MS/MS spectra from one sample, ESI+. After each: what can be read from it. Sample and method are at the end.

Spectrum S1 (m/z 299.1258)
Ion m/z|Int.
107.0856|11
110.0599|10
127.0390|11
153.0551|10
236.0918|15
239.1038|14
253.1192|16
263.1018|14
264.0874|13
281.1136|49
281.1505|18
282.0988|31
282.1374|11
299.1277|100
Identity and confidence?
Mass differences fit NH3 to 282.0988, C2H4O2 to 239.1038. Small ions: 153.0551 C8H9O3+, 127.0390 C6H7O3+, 107.0856 C8H11+. Eluted at 1.2 min.

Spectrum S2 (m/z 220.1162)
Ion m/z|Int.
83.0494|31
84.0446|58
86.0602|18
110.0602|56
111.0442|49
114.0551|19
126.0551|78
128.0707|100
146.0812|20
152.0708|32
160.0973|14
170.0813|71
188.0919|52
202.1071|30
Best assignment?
Small ions: 146.0812 C6H12NO3+, 128.0707 C6H10NO2+, 114.0551 C5H8NO2+, 86.0602 C4H8NO+, 84.0446 C4H6NO+, 83.0494 C5H7O+. Commonly read as 84.0446 (glutamate or glutamine fragment), though other structures fit. Eluted at 1.2 min.

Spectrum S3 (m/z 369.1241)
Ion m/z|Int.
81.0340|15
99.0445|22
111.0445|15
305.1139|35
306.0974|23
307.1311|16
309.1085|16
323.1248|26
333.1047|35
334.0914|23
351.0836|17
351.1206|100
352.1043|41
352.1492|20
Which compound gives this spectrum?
Small ions: 111.0445 C6H7O2+, 99.0445 C5H7O2+, 81.0340 C5H5O+. Eluted at 1.2 min.

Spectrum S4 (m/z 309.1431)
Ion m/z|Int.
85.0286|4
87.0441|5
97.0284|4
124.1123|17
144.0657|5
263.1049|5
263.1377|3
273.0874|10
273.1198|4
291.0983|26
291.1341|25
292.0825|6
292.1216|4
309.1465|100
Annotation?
Mass differences fit CH2O2 to 263.1377. Small ions: 144.0657 C6H10NO3+, 124.1123 C8H14N+, 97.0284 C5H5O2+, 87.0441 C4H7O2+, 85.0286 C4H5O2+. Eluted at 1.2 min.

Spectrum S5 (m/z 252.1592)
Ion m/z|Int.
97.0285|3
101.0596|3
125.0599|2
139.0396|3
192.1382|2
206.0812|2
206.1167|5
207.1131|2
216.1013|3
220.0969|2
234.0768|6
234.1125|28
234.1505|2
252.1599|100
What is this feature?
Ion formula probably C14H22NO3+. Another ion of the same compound would help confirm this. Eluted at 1.3 min.

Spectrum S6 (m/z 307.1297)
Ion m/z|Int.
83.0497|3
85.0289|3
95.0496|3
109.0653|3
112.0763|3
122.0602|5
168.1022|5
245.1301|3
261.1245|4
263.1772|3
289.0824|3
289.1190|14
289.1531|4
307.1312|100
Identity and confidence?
Mass differences fit H2O to 289.1190, CH2O2 to 261.1245. Ranked ion formulas (unconfirmed): C15H19N2O5+ (score 0.71, explains 80%). If right, neutral C15H18N2O5, [M+H]+. Under C15H19N2O5+: peaks explained: 289.1190 C15H17N2O4+, 261.1245 C14H17N2O3+, 168.1022 C9H14NO2+, 122.0602 C7H8NO+, 112.0763 C6H10NO+, 109.0653 C7H9O+, 95.0496 C6H7O+, 85.0289 C4H5O2+, 83.0497 C5H7O+. Eluted at 1.3 min.

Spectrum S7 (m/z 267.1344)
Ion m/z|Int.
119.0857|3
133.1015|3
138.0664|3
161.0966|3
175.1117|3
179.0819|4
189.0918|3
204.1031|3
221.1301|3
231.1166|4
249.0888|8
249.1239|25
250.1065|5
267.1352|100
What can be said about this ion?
Ion formula probably C13H19N2O4+. Eluted at 1.3 min.
Fragment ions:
- m/z 119.0857 C9H11+
- m/z 133.1015 C10H13+
- m/z 161.0966 C11H13O+
- m/z 175.1117 C12H15O+ loss of CH4N2O3
- m/z 179.0819 C9H11N2O2+ loss of C4H8O2
- m/z 189.0918 C12H13O2+ loss of CH6N2O2
- m/z 204.1031 C12H14NO2+ loss of CH5NO2
- m/z 249.1239 C13H17N2O3+ loss of H2O
- m/z 250.1065 C13H16NO4+ loss of NH3
- m/z 267.1352 precursor

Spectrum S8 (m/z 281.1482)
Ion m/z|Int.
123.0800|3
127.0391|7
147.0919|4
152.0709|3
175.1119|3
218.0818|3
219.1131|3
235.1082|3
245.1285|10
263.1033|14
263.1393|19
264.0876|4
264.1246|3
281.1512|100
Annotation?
Small ions: 152.0709 C8H10NO2+, 147.0919 C9H11N2+, 127.0391 C6H7O3+. Eluted at 1.3 min.

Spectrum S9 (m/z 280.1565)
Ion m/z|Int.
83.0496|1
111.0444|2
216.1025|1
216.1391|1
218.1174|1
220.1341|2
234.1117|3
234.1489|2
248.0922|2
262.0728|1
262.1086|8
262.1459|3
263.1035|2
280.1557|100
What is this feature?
Mass differences fit H2O to 262.1459. Small ions: 111.0444 C6H7O2+, 83.0496 C5H7O+. Eluted at 1.4 min.

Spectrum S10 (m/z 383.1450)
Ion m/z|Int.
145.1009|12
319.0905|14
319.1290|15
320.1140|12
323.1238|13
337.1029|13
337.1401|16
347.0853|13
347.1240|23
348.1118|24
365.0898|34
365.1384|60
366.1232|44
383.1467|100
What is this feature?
Ion formula probably C17H23N2O8+. Eluted at 1.4 min.
Fragment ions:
- m/z 145.1009 C11H13+
- m/z 319.1290 C16H19N2O5+ loss of CH2O2 + H2O
- m/z 320.1140 C16H18NO6+ loss of CH5NO2
- m/z 323.1238 C15H19N2O6+ loss of C2H4O2
- m/z 337.1029 C15H17N2O7+ loss of C2H6O
- m/z 337.1401 C16H21N2O6+ loss of CH2O2
- m/z 347.1240 C17H19N2O6+ loss of 2 H2O
- m/z 383.1467 precursor

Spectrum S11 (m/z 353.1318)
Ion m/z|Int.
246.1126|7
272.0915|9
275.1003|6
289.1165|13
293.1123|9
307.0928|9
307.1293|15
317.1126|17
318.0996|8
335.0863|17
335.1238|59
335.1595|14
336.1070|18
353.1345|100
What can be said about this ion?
Reads as metal adduct ion. Eluted at 1.5 min.

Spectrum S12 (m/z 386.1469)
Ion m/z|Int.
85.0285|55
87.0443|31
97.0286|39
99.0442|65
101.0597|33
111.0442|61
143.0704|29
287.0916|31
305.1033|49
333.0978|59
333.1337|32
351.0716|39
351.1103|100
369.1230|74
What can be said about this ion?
Likely formula C17H20O9 ([M+NH4]+, ion C17H24NO9+). Eluted at 1.5 min.
Fragment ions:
- m/z 85.0285 C4H5O2+
- m/z 87.0443 C4H7O2+
- m/z 97.0286 C5H5O2+
- m/z 99.0442 C5H7O2+
- m/z 101.0597 C5H9O2+
- m/z 111.0442 C6H7O2+
- m/z 143.0704 C7H11O3+
- m/z 287.0916 C16H15O5+ loss of CH9NO4
- m/z 305.1033 C16H17O6+ loss of CH7NO3
- m/z 333.0978 C17H17O7+ loss of 2 H2O + NH3

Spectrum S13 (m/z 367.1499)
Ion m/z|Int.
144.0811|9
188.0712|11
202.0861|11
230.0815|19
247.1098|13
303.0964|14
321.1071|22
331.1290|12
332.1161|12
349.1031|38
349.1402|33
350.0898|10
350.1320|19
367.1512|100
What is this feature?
Likely formula C17H22N2O7 ([M+H]+, ion C17H23N2O7+). Eluted at 1.5 min.
Fragment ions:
- m/z 144.0811 C10H10N+
- m/z 188.0712 C11H10NO2+
- m/z 202.0861 C12H12NO2+
- m/z 230.0815 C13H12NO3+
- m/z 303.0964 C15H15N2O5+ loss of C2H8O2
- m/z 321.1071 C15H17N2O6+ loss of C2H6O
- m/z 331.1290 C17H19N2O5+ loss of 2 H2O
- m/z 349.1402 C17H21N2O6+ loss of H2O
- m/z 367.1512 precursor

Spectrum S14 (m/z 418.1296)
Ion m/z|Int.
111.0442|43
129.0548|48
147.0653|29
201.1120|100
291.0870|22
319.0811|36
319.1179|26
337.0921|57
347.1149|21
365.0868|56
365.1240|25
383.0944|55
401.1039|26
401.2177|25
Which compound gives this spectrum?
Mass differences fit NH3 to 401.1039. Small ions: 129.0548 C6H9O3+, 111.0442 C6H7O2+. Eluted at 1.6 min.

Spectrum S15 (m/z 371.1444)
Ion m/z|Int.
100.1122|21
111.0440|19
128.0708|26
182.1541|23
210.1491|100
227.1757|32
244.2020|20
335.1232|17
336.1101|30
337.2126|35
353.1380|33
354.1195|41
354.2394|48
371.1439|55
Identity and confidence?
Mass differences fit 2 H2O to 335.1232. Small ions: 128.0708 C6H10NO2+, 100.1122 C6H14N+. Eluted at 1.6 min.

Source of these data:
Source given for the study: environmental samples
Acquired on: Q Exactive
Study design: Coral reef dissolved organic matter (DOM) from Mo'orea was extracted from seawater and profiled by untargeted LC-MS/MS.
Material: seawater DOM (PPL extract)
Method: Q Exactive LC-MS/MS, PPL extract
Setting: coral reef, Mo'orea
Title: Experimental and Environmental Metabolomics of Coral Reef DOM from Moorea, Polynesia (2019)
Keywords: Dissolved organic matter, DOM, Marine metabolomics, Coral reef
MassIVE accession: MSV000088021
